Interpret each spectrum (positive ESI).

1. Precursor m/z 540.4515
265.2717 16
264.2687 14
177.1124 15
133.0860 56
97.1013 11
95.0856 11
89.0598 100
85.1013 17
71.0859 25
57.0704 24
Fragments with one fitting formula: 97.1013 C7H13+, 95.0856 C7H11+, 89.0598 C4H9O2+, 85.1013 C6H13+, 71.0859 C5H11+, 57.0704 C4H9+. Often a marker: 89.0598 (polyethylene glycol unit); isomers are possible. No formula scored well. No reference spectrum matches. RT 5.7 min.

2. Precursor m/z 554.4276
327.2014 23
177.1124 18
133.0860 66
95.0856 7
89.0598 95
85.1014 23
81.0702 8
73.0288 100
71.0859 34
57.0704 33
Likely formula C28H56O9 ([M+NH4]+, ion C28H60NO9+). A better scan would help confirm this. RT 5.7 min.
Fragment ions: 327.2014 C14H31O8+ | 177.1124 C8H17O4+ | 95.0856 C7H11+ | 89.0598 C4H9O2+ | 85.1014 C6H13+ | 81.0702 C6H9+ | 73.0288 C3H5O2+ | 71.0859 C5H11+ | 57.0704 C4H9+
Candidates for C28H56O9 [M+NH4]+, with the chance of each: CCCCCCCCCCCCCC(=O)OCCOCCOCCOCCOCCOCCOCCO 0.21 | none of these 0.79

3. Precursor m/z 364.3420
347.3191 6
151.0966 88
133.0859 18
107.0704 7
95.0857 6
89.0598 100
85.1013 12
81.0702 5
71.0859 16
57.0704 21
[M+NH4]+ of C20H42O4; a weak lead is 2-[2-(2-tetradecoxyethoxy)ethoxy]ethanol, CCCCCCCCCCCCCCOCCOCCOCCO or something close to it. RT 5.7 min.
Fragment ions: 151.0966 C6H15O4+ | 107.0704 C4H11O3+ | 95.0857 C7H11+ | 85.1013 C6H13+ | 81.0702 C6H9+ | 71.0859 C5H11+ | 57.0704 C4H9+
Candidates for C20H42O4 [M+NH4]+, with the chance of each: 2-[2-(2-tetradecoxyethoxy)ethoxy]ethanol, CCCCCCCCCCCCCCOCCOCCOCCO 0.59 | none of these 0.41

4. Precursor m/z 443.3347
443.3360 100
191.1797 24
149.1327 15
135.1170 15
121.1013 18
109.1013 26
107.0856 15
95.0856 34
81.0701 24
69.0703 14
Fragments with one fitting formula: 149.1327 C11H17+, 135.1170 C10H15+, 109.1013 C8H13+, 107.0856 C8H11+, 95.0856 C7H11+, 81.0701 C6H9+, 69.0703 C5H9+. Formula candidates: C25H47O6+ (95% of fragment height). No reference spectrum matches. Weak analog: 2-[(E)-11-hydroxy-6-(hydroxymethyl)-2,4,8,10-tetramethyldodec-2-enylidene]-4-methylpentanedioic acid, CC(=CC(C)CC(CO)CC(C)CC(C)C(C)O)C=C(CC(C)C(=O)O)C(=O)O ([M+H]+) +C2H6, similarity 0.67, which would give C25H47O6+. RT 5.6 min.

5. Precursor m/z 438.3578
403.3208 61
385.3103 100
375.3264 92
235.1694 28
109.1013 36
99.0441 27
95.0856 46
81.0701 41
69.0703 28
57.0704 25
Likely formula C26H44O4 ([M+NH4]+, ion C26H48NO4+). A better scan would help confirm this. RT 5.8 min.
Fragment ions: 403.3208 C26H43O3+ (H2O + NH3 lost) | 385.3103 C26H41O2+ (2 H2O + NH3 lost) | 375.3264 C25H43O2+ (CH5NO2 lost) | 235.1694 C15H23O2+ | 109.1013 C8H13+ | 99.0441 C5H7O2+ | 95.0856 C7H11+ | 81.0701 C6H9+ | 69.0703 C5H9+ | 57.0704 C4H9+

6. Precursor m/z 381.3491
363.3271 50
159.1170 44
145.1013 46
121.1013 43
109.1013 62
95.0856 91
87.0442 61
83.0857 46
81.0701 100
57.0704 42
Likely formula C28H48O2 ([M+H-2H2O]+, ion C28H45+). Class: Steroids and steroid derivatives. RT 5.6 min.
Fragment ions: 159.1170 C12H15+ | 145.1013 C11H13+ | 109.1013 C8H13+ | 95.0856 C7H11+ | 83.0857 C6H11+ | 81.0701 C6H9+ | 57.0704 C4H9+

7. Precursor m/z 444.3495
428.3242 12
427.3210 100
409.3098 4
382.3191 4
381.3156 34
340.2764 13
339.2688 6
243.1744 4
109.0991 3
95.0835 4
Formula candidates: C28H46NO3+ (60% of fragment height). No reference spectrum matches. RT 5.7 min.

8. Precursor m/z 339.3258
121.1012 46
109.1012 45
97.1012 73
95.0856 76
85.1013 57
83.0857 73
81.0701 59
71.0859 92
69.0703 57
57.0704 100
[M+H-H2O]+ of C22H44O3; a weak lead is 8-hydroxydocosanoic acid, CCCCCCCCCCCCCCC(O)CCCCCCC(=O)O or something close to it. Class: Fatty Acyls. RT 5.8 min.
Fragment ions: 109.1012 C8H13+ | 97.1012 C7H13+ | 95.0856 C7H11+ | 85.1013 C6H13+ | 83.0857 C6H11+ | 81.0701 C6H9+ | 71.0859 C5H11+ | 69.0703 C5H9+ | 57.0704 C4H9+

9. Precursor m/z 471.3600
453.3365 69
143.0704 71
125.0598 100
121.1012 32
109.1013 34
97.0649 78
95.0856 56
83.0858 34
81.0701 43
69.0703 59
Fragments with one fitting formula: 109.1013 C8H13+, 97.0649 C6H9O+, 95.0856 C7H11+, 83.0858 C6H11+, 81.0701 C6H9+, 69.0703 C5H9+. Formula candidates: C27H52O4P+ (90% of fragment height). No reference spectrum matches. RT 5.6 min.

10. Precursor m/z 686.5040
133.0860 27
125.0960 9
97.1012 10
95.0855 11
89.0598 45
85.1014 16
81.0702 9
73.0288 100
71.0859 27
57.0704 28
Likely formula C34H68O12 ([M+NH4]+, ion C34H72NO12+). A better scan would help confirm this. RT 5.6 min.
Fragment ions: 97.1012 C7H13+ | 95.0855 C7H11+ | 89.0598 C4H9O2+ | 85.1014 C6H13+ | 81.0702 C6H9+ | 73.0288 C3H5O2+ | 71.0859 C5H11+ | 57.0704 C4H9+
Candidates for C34H68O12 [M+NH4]+, with the chance of each: CCCCCCCCCCCCCOCCOCCOCCOCCOCCOCCOCCOCCOCCOCCC(=O)O 0.15 | CCCCCCCCCCCCCOCCOCCOCCOCCOCCOCCOCCOCCOCCOCCOC=O (in silico) 0.11 | none of these 0.74

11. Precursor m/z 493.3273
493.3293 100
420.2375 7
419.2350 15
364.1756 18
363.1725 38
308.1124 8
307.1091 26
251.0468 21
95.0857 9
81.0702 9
Tentative composition C30H46NaO4+. RT 5.7 min.

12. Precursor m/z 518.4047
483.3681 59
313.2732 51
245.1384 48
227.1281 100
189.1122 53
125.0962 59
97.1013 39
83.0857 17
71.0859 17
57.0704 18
Tentative composition C28H56NO7+. RT 5.8 min.
Fragment ions: 483.3681 C28H51O6+ (H2O + NH3 lost) | 313.2732 C19H37O3+ | 245.1384 C12H21O5+ | 227.1281 C12H19O4+ | 189.1122 C9H17O4+ | 97.1013 C7H13+ | 83.0857 C6H11+ | 71.0859 C5H11+ | 57.0704 C4H9+

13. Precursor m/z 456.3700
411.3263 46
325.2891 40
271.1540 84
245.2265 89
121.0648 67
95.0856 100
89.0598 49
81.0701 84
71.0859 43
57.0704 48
Likely formula C26H46O5 ([M+NH4]+, ion C26H50NO5+). A better scan would help confirm this. RT 5.7 min.
Fragment ions: 325.2891 C24H37+ | 271.1540 C14H23O5+ | 245.2265 C18H29+ | 121.0648 C8H9O+ | 95.0856 C7H11+ | 81.0701 C6H9+ | 71.0859 C5H11+ | 57.0704 C4H9+

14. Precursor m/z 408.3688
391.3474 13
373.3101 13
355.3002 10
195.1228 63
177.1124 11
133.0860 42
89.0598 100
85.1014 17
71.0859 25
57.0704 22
[M+NH4]+ of C22H46O5; a weak lead is 2-[2-[2-(2-tetradecoxyethoxy)ethoxy]ethoxy]ethanol, CCCCCCCCCCCCCCOCCOCCOCCOCCO or something close to it. RT 5.7 min.
Fragment ions: 195.1228 C8H19O5+ | 85.1014 C6H13+ | 71.0859 C5H11+ | 57.0704 C4H9+
Candidates for C22H46O5 [M+NH4]+, with the chance of each: 2-[2-[2-(2-tetradecoxyethoxy)ethoxy]ethoxy]ethanol, CCCCCCCCCCCCCCOCCOCCOCCOCCO 0.67 | none of these 0.33

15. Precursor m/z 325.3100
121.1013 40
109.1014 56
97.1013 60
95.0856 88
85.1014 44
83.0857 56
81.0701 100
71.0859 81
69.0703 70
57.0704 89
Probably FA 21:1, C21H40O2, as [M+H]+. RT 5.7 min.
Fragment ions: 109.1014 C8H13+ | 97.1013 C7H13+ | 95.0856 C7H11+ | 85.1014 C6H13+ | 83.0857 C6H11+ | 81.0701 C6H9+ | 71.0859 C5H11+ | 69.0703 C5H9+ | 57.0704 C4H9+

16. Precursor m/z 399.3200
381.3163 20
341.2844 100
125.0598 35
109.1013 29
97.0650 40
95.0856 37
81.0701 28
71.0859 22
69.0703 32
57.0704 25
Fragments with one fitting formula: 109.1013 C8H13+, 97.0650 C6H9O+, 95.0856 C7H11+, 81.0701 C6H9+, 71.0859 C5H11+, 69.0703 C5H9+, 57.0704 C4H9+. No formula scored well. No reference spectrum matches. RT 5.8 min.

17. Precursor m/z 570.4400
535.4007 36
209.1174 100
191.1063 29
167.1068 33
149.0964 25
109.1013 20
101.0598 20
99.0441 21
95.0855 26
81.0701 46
Fragments with one fitting formula: 149.0964 C10H13O+, 109.1013 C8H13+, 95.0855 C7H11+, 81.0701 C6H9+. No formula scored well. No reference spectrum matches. RT 5.7 min.

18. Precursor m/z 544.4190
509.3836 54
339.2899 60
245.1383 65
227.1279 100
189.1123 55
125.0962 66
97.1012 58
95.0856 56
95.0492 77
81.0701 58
Tentative composition C30H58NO7+. RT 5.8 min.
Fragment ions: 509.3836 C30H53O6+ (H2O + NH3 lost) | 339.2899 C21H39O3+ | 245.1383 C12H21O5+ | 227.1279 C12H19O4+ | 189.1123 C9H17O4+ | 97.1012 C7H13+ | 95.0856 C7H11+ | 95.0492 C6H7O+ | 81.0701 C6H9+

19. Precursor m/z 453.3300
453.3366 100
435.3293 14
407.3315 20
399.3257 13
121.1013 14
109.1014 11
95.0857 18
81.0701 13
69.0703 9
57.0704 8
Fragments with one fitting formula: 109.1014 C8H13+, 95.0857 C7H11+, 81.0701 C6H9+, 69.0703 C5H9+, 57.0704 C4H9+. No formula scored well. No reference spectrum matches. RT 5.8 min.

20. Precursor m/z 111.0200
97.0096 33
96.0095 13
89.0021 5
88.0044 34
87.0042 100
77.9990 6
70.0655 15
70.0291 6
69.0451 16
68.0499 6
No formula scored well. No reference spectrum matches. RT 5.7 min.

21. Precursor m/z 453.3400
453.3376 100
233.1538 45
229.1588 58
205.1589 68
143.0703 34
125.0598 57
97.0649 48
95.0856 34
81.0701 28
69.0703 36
Fragments with one fitting formula: 95.0856 C7H11+, 81.0701 C6H9+, 69.0703 C5H9+. Formula candidates: C27H49O3S+ (95% of fragment height); C23H49O8+ (95% of fragment height). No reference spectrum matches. RT 5.6 min.

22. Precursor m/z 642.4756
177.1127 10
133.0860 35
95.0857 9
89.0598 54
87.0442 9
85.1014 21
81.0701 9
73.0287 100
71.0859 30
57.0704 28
Likely formula C32H64O11 ([M+NH4]+, ion C32H68NO11+). A better scan would help confirm this. RT 5.6 min.
Fragment ions: 177.1127 C8H17O4+ | 95.0857 C7H11+ | 89.0598 C4H9O2+ | 87.0442 C4H7O2+ | 85.1014 C6H13+ | 81.0701 C6H9+ | 73.0287 C3H5O2+ | 71.0859 C5H11+ | 57.0704 C4H9+
Candidates for C32H64O11 [M+NH4]+, with the chance of each: CCCCCCCCCCCCCOCCOCCOCCOCCOCCOCCOCCOCCOCCOC=O (in silico) 0.12 | CCCCCCCCCCCCCOCCOCCOCCOCCOCCOCCOCCOCCOCCC(=O)O 0.04 | none of these 0.84

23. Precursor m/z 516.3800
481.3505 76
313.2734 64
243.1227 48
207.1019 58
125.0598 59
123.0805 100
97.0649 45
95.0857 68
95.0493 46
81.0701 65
Fragments with one fitting formula: 95.0857 C7H11+, 95.0493 C6H7O+, 81.0701 C6H9+. No formula scored well. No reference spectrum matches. RT 5.7 min.

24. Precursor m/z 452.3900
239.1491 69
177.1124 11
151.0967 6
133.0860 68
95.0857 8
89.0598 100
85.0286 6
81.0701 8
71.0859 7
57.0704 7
Fragments with one fitting formula: 95.0857 C7H11+, 89.0598 C4H9O2+, 85.0286 C4H5O2+, 81.0701 C6H9+, 71.0859 C5H11+, 57.0704 C4H9+. Often a marker: 89.0598 (polyethylene glycol unit); isomers are possible. No formula scored well. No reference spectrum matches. RT 5.7 min.

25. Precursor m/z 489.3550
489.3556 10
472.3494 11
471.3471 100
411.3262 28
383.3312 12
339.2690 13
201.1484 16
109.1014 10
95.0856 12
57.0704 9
Tentative composition C30H49O5+. RT 5.7 min.
Fragment ions: 489.3556 precursor | 471.3471 C30H47O4+ (H2O lost) | 411.3262 C28H43O2+ (C2H6O3 lost) | 383.3312 C27H43O+ | 339.2690 C24H35O+ | 201.1484 C11H21O3+ | 109.1014 C8H13+ | 95.0856 C7H11+ | 57.0704 C4H9+

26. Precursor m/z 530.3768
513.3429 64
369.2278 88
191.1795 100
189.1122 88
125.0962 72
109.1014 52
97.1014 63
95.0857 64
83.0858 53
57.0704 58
Fragments with one fitting formula: 109.1014 C8H13+, 97.1014 C7H13+, 95.0857 C7H11+, 83.0858 C6H11+, 57.0704 C4H9+. No formula scored well. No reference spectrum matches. RT 5.8 min.

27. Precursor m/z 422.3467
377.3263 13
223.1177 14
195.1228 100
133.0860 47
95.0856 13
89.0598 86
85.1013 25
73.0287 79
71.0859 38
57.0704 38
Likely formula C22H44O6 ([M+NH4]+, ion C22H48NO6+). A better scan would help confirm this. RT 5.7 min.
Fragment ions: 377.3263 C21H45O5+ (CH3NO lost) | 223.1177 C9H19O6+ | 195.1228 C8H19O5+ | 95.0856 C7H11+ | 85.1013 C6H13+ | 73.0287 C3H5O2+ | 71.0859 C5H11+ | 57.0704 C4H9+
Candidates for C22H44O6 [M+NH4]+, with the chance of each: CCCCCCCCCCCCCOCCOCCOCCOCCOC=O (in silico) 0.16 | none of these 0.84

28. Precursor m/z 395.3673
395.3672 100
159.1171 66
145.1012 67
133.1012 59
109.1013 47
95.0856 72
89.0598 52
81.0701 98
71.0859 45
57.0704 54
Likely formula C29H50O2 ([M+H-2H2O]+, ion C29H47+). RT 5.7 min.
Fragment ions: 395.3672 precursor | 159.1171 C12H15+ | 145.1012 C11H13+ | 109.1013 C8H13+ | 95.0856 C7H11+ | 81.0701 C6H9+ | 71.0859 C5H11+ | 57.0704 C4H9+

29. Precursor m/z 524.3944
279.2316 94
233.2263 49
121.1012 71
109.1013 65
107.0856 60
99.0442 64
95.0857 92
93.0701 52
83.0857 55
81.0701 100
Tentative composition C30H54NO6+. Another ion of the same compound would help confirm this. RT 5.7 min.
Fragment ions: 279.2316 C18H31O2+ | 233.2263 C17H29+ | 109.1013 C8H13+ | 107.0856 C8H11+ | 99.0442 C5H7O2+ | 95.0857 C7H11+ | 93.0701 C7H9+ | 83.0857 C6H11+ | 81.0701 C6H9+

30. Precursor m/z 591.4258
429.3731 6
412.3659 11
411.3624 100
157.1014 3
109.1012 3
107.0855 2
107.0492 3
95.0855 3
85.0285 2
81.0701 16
[M+H]+ of C35H58O7; a weak lead is CCC(CCC(C)C1CCC2C3C(=O)C=C4CC(OC5OC(CO)C(O)C(O)C5O)CCC4(C)C3CCC12C)C(C)C or something close to it. RT 5.7 min.
Fragment ions: 429.3731 C29H49O2+ | 411.3624 C29H47O+ | 81.0701 C6H9+
Candidates for C35H58O7 [M+H]+, with the chance of each: CCC(CCC(C)C1CCC2C3C(=O)C=C4CC(OC5OC(CO)C(O)C(O)C5O)CCC4(C)C3CCC12C)C(C)C 0.67 | none of these 0.33

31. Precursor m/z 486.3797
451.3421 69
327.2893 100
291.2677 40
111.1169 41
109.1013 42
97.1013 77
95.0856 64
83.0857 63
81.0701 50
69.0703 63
Tentative composition C27H52NO6+. RT 5.6 min.
Fragment ions: 451.3421 C27H47O5+ (H2O + NH3 lost) | 327.2893 C20H39O3+ | 291.2677 C20H35O+ | 111.1169 C8H15+ | 109.1013 C8H13+ | 97.1013 C7H13+ | 95.0856 C7H11+ | 83.0857 C6H11+ | 81.0701 C6H9+ | 69.0703 C5H9+

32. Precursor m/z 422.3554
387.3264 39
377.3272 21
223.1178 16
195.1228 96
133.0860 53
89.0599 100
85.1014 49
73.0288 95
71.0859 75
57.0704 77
Tentative composition C23H49O6+. The selected precursor is its M+1 isotope peak. RT 5.7 min.

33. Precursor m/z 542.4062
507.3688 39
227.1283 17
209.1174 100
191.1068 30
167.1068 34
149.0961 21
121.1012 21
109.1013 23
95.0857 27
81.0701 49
Likely formula C30H52O7 ([M+NH4]+, ion C30H56NO7+). A better scan would help confirm this. RT 5.6 min.
Fragment ions: 507.3688 C30H51O6+ (H2O + NH3 lost) | 227.1283 C12H19O4+ | 209.1174 C12H17O3+ | 191.1068 C12H15O2+ | 167.1068 C10H15O2+ | 149.0961 C10H13O+ | 109.1013 C8H13+ | 95.0857 C7H11+ | 81.0701 C6H9+
Candidates for C30H52O7 [M+NH4]+, with the chance of each: Cubensic acid, CCC(C)CC(C=C(C)C(O)C(C)C=CC(O)C(C)C=CC(O)C(C)C=C(C)C(O)C(C)C(=O)O)CO 0.09 | C=CC(C=C(O)C(O)C(C)C=CC(O)C(C)CCC(O)C(C)C=C(C)C(O)C(C)C(=O)O)CC(C)CC 0.09 | none of these 0.82

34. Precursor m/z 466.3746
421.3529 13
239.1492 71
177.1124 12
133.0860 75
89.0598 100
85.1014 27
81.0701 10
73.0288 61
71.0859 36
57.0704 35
Likely formula C24H48O7 ([M+NH4]+, ion C24H52NO7+). Class: Carboxylic acids and derivatives. A better scan would help confirm this. RT 5.7 min.
Fragment ions: 421.3529 C23H49O6+ (CH3NO lost) | 239.1492 C10H23O6+ | 85.1014 C6H13+ | 81.0701 C6H9+ | 73.0288 C3H5O2+ | 71.0859 C5H11+ | 57.0704 C4H9+
Candidates for C24H48O7 [M+NH4]+, with the chance of each: CCCCCCCCCCCCCC(=O)OCCOCCOCCOCCOCCO 0.06 | CCCCCCCCCCCCCOCCOCCOCCOCCOCCOC=O (in silico) 0.05 | CCCCCCCCCCCCOCCOCCOCCOCCOCCOC(C)=O 0.03 | none of these 0.86

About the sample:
Species: Homo sapiens
Instrument: Q Exactive
Preparation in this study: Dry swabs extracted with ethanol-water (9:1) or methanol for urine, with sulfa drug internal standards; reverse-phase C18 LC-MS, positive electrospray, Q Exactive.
Extract: ethanol-water (9:1)
Material: vagina
Method: C18 positive ESI, Q Exactive
Clinical group: healthy
Title: Amerindians UrbanizationGradient
